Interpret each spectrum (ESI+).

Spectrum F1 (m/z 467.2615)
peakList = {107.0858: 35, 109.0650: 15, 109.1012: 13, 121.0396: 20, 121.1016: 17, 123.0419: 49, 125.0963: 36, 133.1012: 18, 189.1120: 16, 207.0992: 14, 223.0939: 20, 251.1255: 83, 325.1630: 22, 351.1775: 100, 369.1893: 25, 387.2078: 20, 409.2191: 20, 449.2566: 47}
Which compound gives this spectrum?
Fragments with one fitting formula: 133.1012 C10H13+, 125.0963 C8H13O+, 121.1016 C9H13+, 109.1012 C8H13+, 109.0650 C7H9O+, 107.0858 C8H11+. Formula: undetermined. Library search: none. Elutes at 3.8 min.

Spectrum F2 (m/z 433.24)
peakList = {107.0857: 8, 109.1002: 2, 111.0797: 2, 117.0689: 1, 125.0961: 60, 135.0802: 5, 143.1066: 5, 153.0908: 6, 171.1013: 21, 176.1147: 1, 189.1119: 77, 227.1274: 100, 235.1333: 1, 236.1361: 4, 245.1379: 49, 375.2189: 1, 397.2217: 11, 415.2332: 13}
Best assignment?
Likely magnesium adduct ion: MgC18H39N3O5S+. Confidence 0.54. Elutes at 3.9 min.

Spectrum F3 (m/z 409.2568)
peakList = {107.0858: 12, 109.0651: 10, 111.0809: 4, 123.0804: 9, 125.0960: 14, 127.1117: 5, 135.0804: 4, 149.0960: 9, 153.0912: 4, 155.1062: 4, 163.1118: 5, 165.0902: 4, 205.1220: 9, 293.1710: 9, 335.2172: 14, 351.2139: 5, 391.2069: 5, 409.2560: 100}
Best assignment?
Fragments with one fitting formula: 163.1118 C11H15O+, 153.0912 C9H13O2+, 149.0960 C10H13O+, 135.0804 C9H11O+, 127.1117 C8H15O+, 125.0960 C8H13O+, 123.0804 C8H11O+, 111.0809 C7H11O+, 109.0651 C7H9O+, 107.0858 C8H11+. Formula: undetermined. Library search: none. Elutes at 3.9 min.

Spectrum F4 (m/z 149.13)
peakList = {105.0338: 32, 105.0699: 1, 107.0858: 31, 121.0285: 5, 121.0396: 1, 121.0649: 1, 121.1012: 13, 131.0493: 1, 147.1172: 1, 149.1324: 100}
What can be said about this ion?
Formula: undetermined. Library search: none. Elutes at 3.8 min.

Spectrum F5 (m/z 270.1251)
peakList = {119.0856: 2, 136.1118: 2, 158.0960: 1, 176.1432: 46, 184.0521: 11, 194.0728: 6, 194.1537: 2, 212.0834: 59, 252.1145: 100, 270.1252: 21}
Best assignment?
Formula: undetermined. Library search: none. Elutes at 3.8 min.

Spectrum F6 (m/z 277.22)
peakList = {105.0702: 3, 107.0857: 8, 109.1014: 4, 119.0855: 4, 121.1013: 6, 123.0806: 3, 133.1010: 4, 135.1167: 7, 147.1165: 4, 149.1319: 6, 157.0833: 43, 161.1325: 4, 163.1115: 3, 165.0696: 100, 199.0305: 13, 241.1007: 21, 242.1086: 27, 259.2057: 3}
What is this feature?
Formula: undetermined. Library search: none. Elutes at 3.8 min.

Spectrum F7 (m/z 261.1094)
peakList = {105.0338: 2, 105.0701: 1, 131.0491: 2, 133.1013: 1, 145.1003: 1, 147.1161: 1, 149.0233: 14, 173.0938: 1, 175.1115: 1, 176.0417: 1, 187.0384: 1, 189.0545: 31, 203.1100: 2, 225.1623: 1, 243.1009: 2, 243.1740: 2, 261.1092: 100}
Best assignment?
Formula: undetermined. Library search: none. Elutes at 3.9 min.

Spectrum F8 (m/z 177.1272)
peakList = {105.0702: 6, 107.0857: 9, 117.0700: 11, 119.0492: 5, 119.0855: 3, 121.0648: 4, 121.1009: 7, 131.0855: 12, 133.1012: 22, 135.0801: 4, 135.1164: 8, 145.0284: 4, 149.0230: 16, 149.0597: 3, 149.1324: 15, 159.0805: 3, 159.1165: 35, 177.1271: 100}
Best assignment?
Fragments with one fitting formula: 159.1165 C12H15+, 149.1324 C11H17+, 135.1164 C10H15+, 133.1012 C10H13+, 131.0855 C10H11+, 121.1009 C9H13+, 121.0648 C8H9O+, 119.0855 C9H11+, 117.0700 C9H9+, 107.0857 C8H11+, 105.0702 C8H9+. Formula: undetermined. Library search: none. Elutes at 3.8 min.

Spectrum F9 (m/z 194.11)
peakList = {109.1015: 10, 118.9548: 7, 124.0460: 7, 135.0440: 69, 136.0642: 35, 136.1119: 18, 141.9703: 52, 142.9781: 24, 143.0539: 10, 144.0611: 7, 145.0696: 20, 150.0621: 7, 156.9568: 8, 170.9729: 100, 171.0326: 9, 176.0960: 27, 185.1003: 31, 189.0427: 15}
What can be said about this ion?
Formula: undetermined. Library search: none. Elutes at 3.8 min.

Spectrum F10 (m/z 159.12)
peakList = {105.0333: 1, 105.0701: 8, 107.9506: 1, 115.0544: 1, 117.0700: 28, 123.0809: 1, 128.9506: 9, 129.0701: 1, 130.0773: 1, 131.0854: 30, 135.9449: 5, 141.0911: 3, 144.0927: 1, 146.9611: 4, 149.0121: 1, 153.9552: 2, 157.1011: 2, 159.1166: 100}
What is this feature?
Formula: undetermined. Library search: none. Elutes at 3.8 min.

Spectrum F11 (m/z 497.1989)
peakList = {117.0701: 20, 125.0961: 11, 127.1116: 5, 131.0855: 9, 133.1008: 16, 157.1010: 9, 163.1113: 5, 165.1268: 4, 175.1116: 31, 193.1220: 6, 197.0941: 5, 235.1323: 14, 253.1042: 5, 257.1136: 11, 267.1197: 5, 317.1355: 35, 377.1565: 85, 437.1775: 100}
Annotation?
Fragments with one fitting formula: 157.1010 C12H13+, 133.1008 C10H13+, 131.0855 C10H11+, 125.0961 C8H13O+, 117.0701 C9H9+. Formula: undetermined. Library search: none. Elutes at 3.8 min.

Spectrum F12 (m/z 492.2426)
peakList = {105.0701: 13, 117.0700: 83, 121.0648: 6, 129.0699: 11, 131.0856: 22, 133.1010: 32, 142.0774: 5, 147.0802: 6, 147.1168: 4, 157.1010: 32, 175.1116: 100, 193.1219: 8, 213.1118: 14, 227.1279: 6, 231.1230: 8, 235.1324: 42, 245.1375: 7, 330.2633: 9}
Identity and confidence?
Fragments with one fitting formula: 157.1010 C12H13+, 133.1010 C10H13+, 131.0856 C10H11+, 129.0699 C10H9+, 121.0648 C8H9O+, 117.0700 C9H9+, 105.0701 C8H9+. Formula: undetermined. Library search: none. Elutes at 3.8 min.

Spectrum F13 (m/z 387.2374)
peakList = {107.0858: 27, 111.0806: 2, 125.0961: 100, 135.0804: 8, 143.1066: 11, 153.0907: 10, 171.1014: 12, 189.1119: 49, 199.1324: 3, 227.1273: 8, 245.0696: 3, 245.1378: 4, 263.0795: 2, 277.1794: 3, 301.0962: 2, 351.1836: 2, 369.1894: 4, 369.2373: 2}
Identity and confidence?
Fragments with one fitting formula: 171.1014 C9H15O3+, 143.1066 C8H15O2+, 135.0804 C9H11O+, 125.0961 C8H13O+, 107.0858 C8H11+. Formula: undetermined. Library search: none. Elutes at 3.8 min.

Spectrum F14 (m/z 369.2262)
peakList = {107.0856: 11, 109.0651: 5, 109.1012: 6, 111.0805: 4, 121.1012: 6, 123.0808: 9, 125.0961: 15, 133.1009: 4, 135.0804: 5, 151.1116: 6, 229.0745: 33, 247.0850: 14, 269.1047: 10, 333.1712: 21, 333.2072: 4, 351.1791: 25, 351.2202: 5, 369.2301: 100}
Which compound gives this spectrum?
Fragments with one fitting formula: 151.1116 C10H15O+, 135.0804 C9H11O+, 133.1009 C10H13+, 125.0961 C8H13O+, 123.0808 C8H11O+, 121.1012 C9H13+, 111.0805 C7H11O+, 109.1012 C8H13+, 109.0651 C7H9O+, 107.0856 C8H11+. Formula: undetermined. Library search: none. Elutes at 3.9 min.

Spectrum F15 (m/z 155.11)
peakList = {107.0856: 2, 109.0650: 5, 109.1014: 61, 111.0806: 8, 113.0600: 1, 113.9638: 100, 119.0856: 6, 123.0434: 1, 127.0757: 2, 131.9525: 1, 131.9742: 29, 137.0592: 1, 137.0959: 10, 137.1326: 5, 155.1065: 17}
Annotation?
Formula: undetermined. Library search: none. Elutes at 3.8 min.

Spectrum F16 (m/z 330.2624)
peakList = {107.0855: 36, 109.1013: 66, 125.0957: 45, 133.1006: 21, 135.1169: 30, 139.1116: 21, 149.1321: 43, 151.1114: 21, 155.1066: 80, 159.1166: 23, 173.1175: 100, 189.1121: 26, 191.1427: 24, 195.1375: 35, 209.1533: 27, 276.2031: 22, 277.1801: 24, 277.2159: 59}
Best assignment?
Fragments with one fitting formula: 173.1175 C9H17O3+, 155.1066 C9H15O2+, 139.1116 C9H15O+, 109.1013 C8H13+, 107.0855 C8H11+. Formula: undetermined. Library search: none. Elutes at 3.8 min.

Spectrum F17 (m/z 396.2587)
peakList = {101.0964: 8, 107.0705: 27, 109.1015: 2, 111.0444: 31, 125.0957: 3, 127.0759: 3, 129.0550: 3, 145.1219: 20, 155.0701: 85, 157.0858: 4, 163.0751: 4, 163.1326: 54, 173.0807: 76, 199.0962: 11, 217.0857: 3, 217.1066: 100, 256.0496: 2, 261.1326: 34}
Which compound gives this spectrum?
Fragments with one fitting formula: 163.1326 C8H19O3+, 155.0701 C8H11O3+, 111.0444 C6H7O2+, 107.0705 C4H11O3+, 101.0964 C6H13O+. Formula: undetermined. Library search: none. Elutes at 3.8 min.

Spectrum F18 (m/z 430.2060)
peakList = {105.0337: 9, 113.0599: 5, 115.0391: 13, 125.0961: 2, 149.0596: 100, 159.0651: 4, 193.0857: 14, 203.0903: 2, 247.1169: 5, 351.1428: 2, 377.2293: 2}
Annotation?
Fragments with one fitting formula: 115.0391 C5H7O3+. Formula: undetermined. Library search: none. Elutes at 3.8 min.

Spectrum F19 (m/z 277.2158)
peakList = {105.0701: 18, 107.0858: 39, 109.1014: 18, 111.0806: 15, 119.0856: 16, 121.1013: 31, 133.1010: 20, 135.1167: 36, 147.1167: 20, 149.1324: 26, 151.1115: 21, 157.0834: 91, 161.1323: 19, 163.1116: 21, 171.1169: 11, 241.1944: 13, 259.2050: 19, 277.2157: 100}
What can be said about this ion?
Fragments with one fitting formula: 163.1116 C11H15O+, 161.1323 C12H17+, 151.1115 C10H15O+, 149.1324 C11H17+, 147.1167 C11H15+, 135.1167 C10H15+, 133.1010 C10H13+, 121.1013 C9H13+, 119.0856 C9H11+, 111.0806 C7H11O+, 109.1014 C8H13+, 107.0858 C8H11+, 105.0701 C8H9+. Formula: undetermined. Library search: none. Elutes at 3.7 min.

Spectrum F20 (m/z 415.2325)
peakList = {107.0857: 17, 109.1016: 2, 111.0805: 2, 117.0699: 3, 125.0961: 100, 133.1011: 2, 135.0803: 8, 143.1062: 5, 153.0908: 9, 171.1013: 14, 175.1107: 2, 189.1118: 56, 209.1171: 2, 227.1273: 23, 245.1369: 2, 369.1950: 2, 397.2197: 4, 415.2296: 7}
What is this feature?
Fragments with one fitting formula: 135.0803 C9H11O+, 125.0961 C8H13O+, 107.0857 C8H11+. Formula: undetermined. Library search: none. Elutes at 3.8 min.

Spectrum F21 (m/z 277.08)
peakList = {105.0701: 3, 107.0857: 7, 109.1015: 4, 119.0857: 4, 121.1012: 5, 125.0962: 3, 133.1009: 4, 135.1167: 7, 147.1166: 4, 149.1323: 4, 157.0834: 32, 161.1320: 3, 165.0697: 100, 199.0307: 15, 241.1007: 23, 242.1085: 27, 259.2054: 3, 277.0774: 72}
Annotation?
Formula: undetermined. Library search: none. Elutes at 3.8 min.

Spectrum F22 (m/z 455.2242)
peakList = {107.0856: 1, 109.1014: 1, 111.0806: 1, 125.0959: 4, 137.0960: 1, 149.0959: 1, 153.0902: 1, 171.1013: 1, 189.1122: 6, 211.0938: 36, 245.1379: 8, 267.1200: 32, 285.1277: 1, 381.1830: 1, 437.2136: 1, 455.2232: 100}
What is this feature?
Fragments with one fitting formula: 125.0959 C8H13O+. Formula: undetermined. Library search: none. Elutes at 3.8 min.

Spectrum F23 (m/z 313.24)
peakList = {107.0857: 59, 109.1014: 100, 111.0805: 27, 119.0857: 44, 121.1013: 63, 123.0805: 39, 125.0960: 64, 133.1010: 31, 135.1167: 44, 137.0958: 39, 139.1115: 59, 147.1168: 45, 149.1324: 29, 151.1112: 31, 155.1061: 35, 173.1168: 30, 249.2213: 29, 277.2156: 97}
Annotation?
Fragments with one fitting formula: 149.1324 C11H17+, 135.1167 C10H15+, 121.1013 C9H13+, 111.0805 C7H11O+, 109.1014 C8H13+, 107.0857 C8H11+. Formula: undetermined. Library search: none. Elutes at 3.8 min.

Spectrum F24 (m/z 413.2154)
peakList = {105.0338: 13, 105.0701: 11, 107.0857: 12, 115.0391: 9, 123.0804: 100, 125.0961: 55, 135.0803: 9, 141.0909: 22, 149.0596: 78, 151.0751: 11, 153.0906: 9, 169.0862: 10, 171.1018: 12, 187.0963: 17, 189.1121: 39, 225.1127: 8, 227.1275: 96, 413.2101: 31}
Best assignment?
Fragments with one fitting formula: 171.1018 C9H15O3+, 169.0862 C9H13O3+, 141.0909 C8H13O2+, 135.0803 C9H11O+, 125.0961 C8H13O+, 123.0804 C8H11O+, 115.0391 C5H7O3+, 107.0857 C8H11+, 105.0701 C8H9+. Formula: undetermined. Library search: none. Elutes at 3.8 min.

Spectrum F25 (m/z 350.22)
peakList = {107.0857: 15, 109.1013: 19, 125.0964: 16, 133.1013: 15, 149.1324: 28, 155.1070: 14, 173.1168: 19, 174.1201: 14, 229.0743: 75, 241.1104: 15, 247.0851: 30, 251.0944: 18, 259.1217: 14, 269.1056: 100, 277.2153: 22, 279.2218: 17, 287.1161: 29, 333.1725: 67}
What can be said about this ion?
Fragments with one fitting formula: 155.1070 C9H15O2+, 149.1324 C11H17+, 133.1013 C10H13+, 125.0964 C8H13O+, 109.1013 C8H13+, 107.0857 C8H11+. Formula: undetermined. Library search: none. Elutes at 3.8 min.

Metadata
Organisms in the study include: Homo sapiens, Felis catus
MS platform: qExactive
Study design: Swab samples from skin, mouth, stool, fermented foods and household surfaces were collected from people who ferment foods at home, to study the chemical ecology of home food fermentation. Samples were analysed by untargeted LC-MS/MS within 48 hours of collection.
Extract: 70% methanol swab extract
Method: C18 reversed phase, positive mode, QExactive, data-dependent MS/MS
Data set: Fermentation Festival Samples GNPS
